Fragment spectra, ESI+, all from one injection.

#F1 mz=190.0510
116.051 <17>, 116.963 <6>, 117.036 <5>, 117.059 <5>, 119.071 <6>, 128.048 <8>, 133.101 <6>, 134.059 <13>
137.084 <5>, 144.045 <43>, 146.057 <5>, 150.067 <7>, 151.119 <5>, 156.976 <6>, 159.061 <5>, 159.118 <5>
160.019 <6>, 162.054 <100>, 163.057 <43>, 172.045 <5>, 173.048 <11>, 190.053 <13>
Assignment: Mass differences fit CH2O2 to 144.045, C2H2O3 to 116.051. Retention 1.1 min.

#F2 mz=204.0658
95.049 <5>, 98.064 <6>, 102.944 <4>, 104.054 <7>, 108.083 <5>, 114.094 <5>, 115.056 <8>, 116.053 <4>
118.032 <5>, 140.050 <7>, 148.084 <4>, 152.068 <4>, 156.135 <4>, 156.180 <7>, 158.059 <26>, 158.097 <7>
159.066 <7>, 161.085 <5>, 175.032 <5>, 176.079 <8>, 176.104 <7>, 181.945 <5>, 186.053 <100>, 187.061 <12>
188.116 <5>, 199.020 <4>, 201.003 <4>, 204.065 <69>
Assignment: Best ion formula, uncertain: C11H10NO3+. Retention 2.4 min.

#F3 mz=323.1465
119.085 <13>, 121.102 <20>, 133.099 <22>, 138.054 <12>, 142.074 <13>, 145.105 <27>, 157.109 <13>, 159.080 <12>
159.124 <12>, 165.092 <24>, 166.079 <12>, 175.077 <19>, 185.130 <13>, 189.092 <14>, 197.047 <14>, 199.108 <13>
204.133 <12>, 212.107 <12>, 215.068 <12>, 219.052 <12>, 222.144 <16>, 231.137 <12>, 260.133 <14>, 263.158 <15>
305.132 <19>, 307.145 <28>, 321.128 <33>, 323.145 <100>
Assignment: Best ion formula, uncertain: C15H24NaO6+. This scan alone may not settle the call. Retention 3.1 min.

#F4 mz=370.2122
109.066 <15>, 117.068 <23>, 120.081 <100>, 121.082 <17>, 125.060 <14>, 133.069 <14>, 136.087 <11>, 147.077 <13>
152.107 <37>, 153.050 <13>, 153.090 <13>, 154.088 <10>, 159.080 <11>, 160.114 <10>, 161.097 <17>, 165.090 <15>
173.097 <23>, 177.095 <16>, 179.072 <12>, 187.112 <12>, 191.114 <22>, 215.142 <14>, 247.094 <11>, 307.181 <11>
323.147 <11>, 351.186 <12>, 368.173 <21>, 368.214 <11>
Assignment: Best ion formula, uncertain: C21H28N3O3+. Estimated probability 0.60. Retention 3.3 min.
Fragment ions: 307.181 C20H23N2O+; 247.094 C12H13N3O3+•; 215.142 C13H17N3+•; 187.112 C13H15O+; 173.097 C12H13O+; 165.090 C10H13O2+; 159.080 C11H11O+; 153.090 C7H11N3O+•; 152.107 C9H14NO+; 147.077 C5H11N2O3+; 136.087 C7H10N3+; 125.060 C7H9O2+; 120.081 C8H10N+

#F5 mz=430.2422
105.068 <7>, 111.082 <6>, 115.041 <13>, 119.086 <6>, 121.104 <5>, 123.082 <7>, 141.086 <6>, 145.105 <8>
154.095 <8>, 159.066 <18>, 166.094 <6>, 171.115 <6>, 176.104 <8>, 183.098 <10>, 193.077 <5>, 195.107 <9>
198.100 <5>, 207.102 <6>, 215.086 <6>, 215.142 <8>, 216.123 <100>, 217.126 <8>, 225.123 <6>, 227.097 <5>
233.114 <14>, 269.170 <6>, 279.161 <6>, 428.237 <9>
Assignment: Best ion formula, uncertain: C21H36NO8+. Estimated probability 0.55. Retention 3.3 min.
Fragment ions: 216.123 C10H18NO4+; 215.142 C15H19O+; 215.086 C17H11+; 207.102 C12H15O3+; 159.066 C7H11O4+; 119.086 C9H11+; 115.041 C8H5N+•

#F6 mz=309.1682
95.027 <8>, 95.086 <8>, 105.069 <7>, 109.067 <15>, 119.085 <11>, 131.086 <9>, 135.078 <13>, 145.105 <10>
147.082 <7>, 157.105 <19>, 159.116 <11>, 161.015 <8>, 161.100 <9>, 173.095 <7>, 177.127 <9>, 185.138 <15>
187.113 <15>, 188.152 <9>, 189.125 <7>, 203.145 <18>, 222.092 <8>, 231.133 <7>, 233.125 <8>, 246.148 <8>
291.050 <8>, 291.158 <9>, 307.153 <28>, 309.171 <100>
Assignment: Best ion formula, uncertain: C17H25O5+. This spectrum alone may not be enough to confirm it. Retention 3.4 min.

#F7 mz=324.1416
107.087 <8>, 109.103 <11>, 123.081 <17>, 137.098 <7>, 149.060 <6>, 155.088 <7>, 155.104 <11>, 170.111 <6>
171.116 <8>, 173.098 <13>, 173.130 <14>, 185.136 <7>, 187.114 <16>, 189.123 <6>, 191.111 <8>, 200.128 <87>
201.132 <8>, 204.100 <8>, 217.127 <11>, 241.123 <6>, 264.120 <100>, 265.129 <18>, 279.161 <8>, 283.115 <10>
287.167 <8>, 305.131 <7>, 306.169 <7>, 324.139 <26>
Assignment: Best ion formula, uncertain: C14H23NNaO6+. Estimated probability 0.58. Retention 3.8 min.
Fragment ions: 324.139 precursor; 283.115 C12H20NaO6+; 264.120 C12H19NNaO4+; 204.100 C10H15NNaO2+; 200.128 C10H18NO3+; 171.116 C13H15+; 155.104 C7H16NaO2+; 149.060 C9H9O2+; 123.081 C8H11O+

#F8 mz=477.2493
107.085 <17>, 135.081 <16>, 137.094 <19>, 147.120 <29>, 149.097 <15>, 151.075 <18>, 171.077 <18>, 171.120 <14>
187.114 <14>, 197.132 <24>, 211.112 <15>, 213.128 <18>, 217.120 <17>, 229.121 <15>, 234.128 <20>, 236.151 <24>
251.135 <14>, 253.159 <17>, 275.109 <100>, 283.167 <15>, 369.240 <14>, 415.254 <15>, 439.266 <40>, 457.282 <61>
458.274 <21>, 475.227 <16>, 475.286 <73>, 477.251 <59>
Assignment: By mass alone: 149.097 C10H13O+, 135.081 C9H11O+, 107.085 C8H11+. Retention 3.9 min.

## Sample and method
Source: Atta texana
Mass spectrometer: maXis
Setting: trash location TB
Extract: dichloromethane-methanol (2:1)
Method: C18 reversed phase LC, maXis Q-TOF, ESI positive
Material: ant trash material
Dataset: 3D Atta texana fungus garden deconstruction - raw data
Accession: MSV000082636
